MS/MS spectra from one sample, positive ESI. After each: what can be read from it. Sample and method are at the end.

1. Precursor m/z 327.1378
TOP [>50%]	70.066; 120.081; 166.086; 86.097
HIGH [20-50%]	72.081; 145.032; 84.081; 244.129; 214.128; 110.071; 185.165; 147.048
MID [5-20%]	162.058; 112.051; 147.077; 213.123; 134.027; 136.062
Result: Low-mass fragments fit 166.086 C9H12NO2+, 147.077 C5H11N2O3+, 136.062 C5H6N5+, 120.081 C8H10N+, 112.051 C4H6N3O+, 110.071 C5H8N3+, 86.097 C5H12N+, 84.081 C5H10N+, 72.081 C4H10N+, 70.066 C4H8N+. Ranked ion formulas (unconfirmed): C15H23N2O4S+ (score 0.30, explains 75%). Eluted at 1.6 min.

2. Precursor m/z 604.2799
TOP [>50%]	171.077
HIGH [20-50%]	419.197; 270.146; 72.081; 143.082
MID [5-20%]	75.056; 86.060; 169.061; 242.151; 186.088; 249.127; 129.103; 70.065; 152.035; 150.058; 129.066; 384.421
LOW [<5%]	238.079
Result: Low-mass fragments fit 171.077 C7H11N2O3+, 169.061 C7H9N2O3+, 143.082 C6H11N2O2+, 129.103 C6H13N2O+, 129.066 C5H9N2O2+, 86.060 C4H8NO+, 75.056 C2H7N2O+, 72.081 C4H10N+, 70.065 C4H8N+. Eluted at 2.2 min.

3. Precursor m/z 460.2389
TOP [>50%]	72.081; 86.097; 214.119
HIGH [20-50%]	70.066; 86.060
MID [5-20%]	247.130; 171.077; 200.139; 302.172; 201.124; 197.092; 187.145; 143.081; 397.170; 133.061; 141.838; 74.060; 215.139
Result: Low-mass fragments fit 143.081 C6H11N2O2+, 86.097 C5H12N+, 86.060 C4H8NO+, 74.060 C3H8NO+, 72.081 C4H10N+, 70.066 C4H8N+. Eluted at 2.6 min.

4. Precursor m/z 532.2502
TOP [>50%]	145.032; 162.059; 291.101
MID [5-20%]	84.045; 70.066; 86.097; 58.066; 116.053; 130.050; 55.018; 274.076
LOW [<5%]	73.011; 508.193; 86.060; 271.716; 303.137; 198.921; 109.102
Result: Low-mass fragments fit 130.050 C5H8NO3+, 86.097 C5H12N+, 84.045 C4H6NO+, 70.066 C4H8N+, 58.066 C3H8N+. Ranked ion formulas (unconfirmed): C25H43NO7PS+ (score 0.08, explains 79%). Eluted at 2.9 min.

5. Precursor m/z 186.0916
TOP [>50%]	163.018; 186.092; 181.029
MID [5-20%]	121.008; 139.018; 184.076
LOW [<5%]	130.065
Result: Ion formula probably C12H12NO+. This spectrum alone may not be enough to confirm it. Some main peaks are unassigned, so the spectrum may be mixed. Eluted at 3.8 min.

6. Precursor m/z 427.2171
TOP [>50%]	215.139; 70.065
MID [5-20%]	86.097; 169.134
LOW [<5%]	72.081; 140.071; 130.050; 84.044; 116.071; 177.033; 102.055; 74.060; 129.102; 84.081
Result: Ion formula probably C17H32N4NaO7+. This ion alone may not settle the call. Confidence 0.80. Eluted at 4.3 min.
Fragment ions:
70.065: C4H8N+
72.081: C4H10N+
86.097: C5H12N+
130.050: C5H8NO3+
140.071: C7H10NO2+
169.134: C9H17N2O+
215.139: C10H19N2O3+

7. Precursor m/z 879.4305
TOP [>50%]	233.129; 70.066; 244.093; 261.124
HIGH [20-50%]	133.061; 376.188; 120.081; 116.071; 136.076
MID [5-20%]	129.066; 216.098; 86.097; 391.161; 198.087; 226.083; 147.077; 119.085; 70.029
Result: Low-mass fragments fit 147.077 C5H11N2O3+, 136.076 C8H10NO+, 129.066 C5H9N2O2+, 120.081 C8H10N+, 119.085 C9H11+, 116.071 C5H10NO2+, 86.097 C5H12N+, 70.066 C4H8N+, 70.029 C3H4NO+. Eluted at 6.9 min.

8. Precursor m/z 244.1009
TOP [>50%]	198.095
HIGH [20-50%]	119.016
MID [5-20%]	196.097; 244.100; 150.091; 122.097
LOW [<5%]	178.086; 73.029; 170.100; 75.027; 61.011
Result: Neutral losses: CH2O2 to 198.095, CH4S to 196.097. Ranked ion formulas (unconfirmed): C11H18NO3S+ (score 0.88, explains 97%). The first would be C11H17NO3S as [M+H]+. Assuming C11H18NO3S+: fragment formulas: 198.095 C10H16NOS+, 196.097 C10H14NO3+, 150.091 C9H12NO+, 122.097 C8H12N+, 119.016 C4H7O2S+. Eluted at 7.4 min.

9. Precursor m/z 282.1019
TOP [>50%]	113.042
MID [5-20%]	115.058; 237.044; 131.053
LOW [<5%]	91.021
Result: Neutral losses: C2H7N to 237.044. Eluted at 7.9 min.

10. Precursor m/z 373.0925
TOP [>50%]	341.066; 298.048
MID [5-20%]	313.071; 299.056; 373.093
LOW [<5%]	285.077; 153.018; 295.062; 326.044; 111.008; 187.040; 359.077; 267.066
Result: Ion C19H17O8+, likely [M+H]+ of C19H16O8; structure open. Confidence 0.82. Eluted at 8.2 min.
Fragment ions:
153.018: C7H5O4+
285.077: C16H13O5+ loss of C3H4O3
298.048: C16H10O6+•
299.056: C16H11O6+ loss of C3H6O2
313.071: C17H13O6+ loss of C2H4O2
341.066: C18H13O7+ loss of CH4O
373.093: precursor

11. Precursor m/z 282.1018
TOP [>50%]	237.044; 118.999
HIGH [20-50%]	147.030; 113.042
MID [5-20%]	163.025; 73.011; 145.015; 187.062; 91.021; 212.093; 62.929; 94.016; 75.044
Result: Neutral losses: C2H7N to 237.044. Low-mass fragments fit 75.044 C3H7O2+. Eluted at 9.2 min.

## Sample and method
Source: Bacteroides thetaiotaomicron
Acquired on: Q Exactive
Extract: C18 SPE, methanol-water (1:1)
Method: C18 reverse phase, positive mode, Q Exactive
Treatment: Onions extract
Strain: VPI-5482
Time: 72 h
Medium: PSB
Study: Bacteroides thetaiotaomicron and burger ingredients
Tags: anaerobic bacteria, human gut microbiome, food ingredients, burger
